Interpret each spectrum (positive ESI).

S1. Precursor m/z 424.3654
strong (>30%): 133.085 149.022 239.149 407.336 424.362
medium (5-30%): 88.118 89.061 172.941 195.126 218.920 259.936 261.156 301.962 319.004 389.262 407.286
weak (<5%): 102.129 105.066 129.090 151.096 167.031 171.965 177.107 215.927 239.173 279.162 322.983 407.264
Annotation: Tentatively Laureth-5, CCCCCCCCCCCCOCCOCCOCCOCCOCCO or a related isomer (C22H46O6, [M+NH4]+). This scan alone may not settle the call. (p = 0.57). tR 2.4 min.
Peaks:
- 424.362 = precursor
- 407.336 = C22H47O6+ loss of NH3
- 239.149 = C10H23O6+
Possible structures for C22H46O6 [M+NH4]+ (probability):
- Laureth-5, CCCCCCCCCCCCOCCOCCOCCOCCOCCO: 0.57
- CCCCCCCCCCC(C)OCCOCCOCCOCCOCCO: 0.04
- other: 0.39

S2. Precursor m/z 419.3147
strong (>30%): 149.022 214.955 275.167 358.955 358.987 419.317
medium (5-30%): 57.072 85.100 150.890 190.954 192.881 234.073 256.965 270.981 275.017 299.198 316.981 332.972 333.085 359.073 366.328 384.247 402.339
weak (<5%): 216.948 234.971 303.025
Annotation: C26H43O4+; most likely C26H42O4 as [M+H]+. No structure assigned. Some main peaks are unassigned, so the spectrum may be mixed. tR 2.3 min.

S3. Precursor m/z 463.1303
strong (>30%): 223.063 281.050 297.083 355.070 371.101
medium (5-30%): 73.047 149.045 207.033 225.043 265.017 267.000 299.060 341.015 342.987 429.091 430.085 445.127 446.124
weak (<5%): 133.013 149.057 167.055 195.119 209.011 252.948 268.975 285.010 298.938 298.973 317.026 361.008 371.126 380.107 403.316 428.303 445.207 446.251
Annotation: Formula: undetermined. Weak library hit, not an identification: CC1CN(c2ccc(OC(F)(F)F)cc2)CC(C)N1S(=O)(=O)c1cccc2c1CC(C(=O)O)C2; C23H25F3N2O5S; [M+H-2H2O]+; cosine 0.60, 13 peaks. tR 2.1 min.

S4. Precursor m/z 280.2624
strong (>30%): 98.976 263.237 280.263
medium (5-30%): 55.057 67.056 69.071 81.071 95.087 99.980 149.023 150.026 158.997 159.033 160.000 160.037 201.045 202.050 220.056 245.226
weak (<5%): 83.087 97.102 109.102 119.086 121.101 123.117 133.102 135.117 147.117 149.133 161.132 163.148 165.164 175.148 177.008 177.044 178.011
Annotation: Tentative composition C18H34NO+. This scan alone may not settle the call. tR 2.2 min.

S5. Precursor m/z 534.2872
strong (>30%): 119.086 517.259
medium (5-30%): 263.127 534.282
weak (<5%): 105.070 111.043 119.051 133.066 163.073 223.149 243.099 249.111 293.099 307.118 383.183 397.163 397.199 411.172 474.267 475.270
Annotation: Low-mass fragments fit 119.086 C9H11+. Formula: undetermined. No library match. tR 1.9 min.

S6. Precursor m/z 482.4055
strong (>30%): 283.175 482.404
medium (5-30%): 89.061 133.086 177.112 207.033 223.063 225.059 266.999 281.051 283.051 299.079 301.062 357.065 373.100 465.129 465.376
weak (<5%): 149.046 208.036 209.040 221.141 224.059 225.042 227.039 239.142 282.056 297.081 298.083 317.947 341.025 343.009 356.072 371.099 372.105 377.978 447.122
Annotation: Ion formula C25H56NO7+; adduct and structure open. This scan alone may not settle the call. tR 2.2 min.

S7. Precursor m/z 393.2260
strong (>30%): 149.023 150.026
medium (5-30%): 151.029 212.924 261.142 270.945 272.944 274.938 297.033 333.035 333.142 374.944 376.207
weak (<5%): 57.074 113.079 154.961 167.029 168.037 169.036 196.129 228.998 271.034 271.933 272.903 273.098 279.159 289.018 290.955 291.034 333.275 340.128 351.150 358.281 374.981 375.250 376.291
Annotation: Tentative composition C22H33O6+. (p = 0.59). tR 2.2 min.
Peaks:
- 149.023 = C8H5O3+

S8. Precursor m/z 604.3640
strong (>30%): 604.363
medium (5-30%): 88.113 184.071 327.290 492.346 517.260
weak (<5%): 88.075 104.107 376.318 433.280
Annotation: Low-mass fragments fit 104.107 C5H14NO+, 88.113 C5H14N+. Formula: undetermined. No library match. tR 1.9 min.

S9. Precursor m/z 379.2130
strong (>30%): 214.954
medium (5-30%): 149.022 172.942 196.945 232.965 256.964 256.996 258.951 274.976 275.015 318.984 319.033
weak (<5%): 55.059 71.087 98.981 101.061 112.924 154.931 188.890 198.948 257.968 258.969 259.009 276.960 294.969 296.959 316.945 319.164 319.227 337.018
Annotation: Tentative composition C21H31O6+. This scan alone may not settle the call. Some main peaks are unassigned, so the spectrum may be mixed. tR 2.4 min.

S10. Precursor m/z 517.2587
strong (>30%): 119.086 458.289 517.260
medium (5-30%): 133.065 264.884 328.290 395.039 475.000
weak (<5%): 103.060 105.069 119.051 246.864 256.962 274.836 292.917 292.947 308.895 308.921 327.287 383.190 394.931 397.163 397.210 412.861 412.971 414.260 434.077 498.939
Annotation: Low-mass fragments fit 119.086 C9H11+, 105.069 C8H9+. Formula: undetermined. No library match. tR 1.9 min.

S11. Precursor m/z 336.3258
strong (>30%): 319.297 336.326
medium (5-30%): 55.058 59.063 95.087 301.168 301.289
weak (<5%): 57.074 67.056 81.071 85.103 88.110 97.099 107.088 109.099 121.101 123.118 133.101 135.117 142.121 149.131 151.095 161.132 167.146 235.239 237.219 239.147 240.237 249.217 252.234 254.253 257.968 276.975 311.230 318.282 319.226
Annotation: Tentative composition C22H42NO+. This scan alone may not settle the call. tR 1.8 min.

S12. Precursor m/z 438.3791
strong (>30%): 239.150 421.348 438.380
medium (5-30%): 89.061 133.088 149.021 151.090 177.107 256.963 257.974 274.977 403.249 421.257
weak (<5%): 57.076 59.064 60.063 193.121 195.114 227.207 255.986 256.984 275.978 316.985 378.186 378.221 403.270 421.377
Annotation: Tentative composition C23H52NO6+. This spectrum alone may not be enough to confirm it. (p = 0.73). tR 2.4 min.
Peaks:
- 438.380 = precursor
- 239.150 = C10H23O6+
Possible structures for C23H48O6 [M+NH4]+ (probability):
- 2-[2-[2-[2-(2-tridecoxyethoxy)ethoxy]ethoxy]ethoxy]ethanol, CCCCCCCCCCCCCOCCOCCOCCOCCOCCO: 0.17
- other: 0.83

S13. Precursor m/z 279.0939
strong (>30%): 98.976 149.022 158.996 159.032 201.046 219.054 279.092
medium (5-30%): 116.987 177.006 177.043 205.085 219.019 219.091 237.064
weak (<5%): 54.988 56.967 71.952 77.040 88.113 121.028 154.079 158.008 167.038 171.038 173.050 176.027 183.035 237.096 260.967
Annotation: Ion formula C18H16OP+; adduct and structure open. Some main peaks are unassigned, so the spectrum may be mixed. tR 2.3 min.

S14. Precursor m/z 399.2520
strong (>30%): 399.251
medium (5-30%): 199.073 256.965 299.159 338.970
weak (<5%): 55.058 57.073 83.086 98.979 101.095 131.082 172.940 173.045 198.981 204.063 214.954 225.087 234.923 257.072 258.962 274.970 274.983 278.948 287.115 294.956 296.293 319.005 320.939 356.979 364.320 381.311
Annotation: Ion formula C18H40O7P+; adduct and structure open. tR 2.4 min.

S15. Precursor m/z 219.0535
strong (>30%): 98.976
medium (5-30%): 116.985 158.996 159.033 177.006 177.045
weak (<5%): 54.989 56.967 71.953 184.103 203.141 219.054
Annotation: Reads as metal adduct ion. (p = 0.60). tR 2.3 min.

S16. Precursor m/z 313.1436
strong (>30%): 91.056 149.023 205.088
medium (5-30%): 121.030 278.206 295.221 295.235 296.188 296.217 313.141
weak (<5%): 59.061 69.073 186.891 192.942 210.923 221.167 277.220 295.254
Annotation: Ion formula C19H21O4+; adduct and structure open. This scan alone may not settle the call. tR 2.4 min.

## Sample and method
Material: lipid standards
Run type: standard
Method: reversed phase LC-QTOF
Data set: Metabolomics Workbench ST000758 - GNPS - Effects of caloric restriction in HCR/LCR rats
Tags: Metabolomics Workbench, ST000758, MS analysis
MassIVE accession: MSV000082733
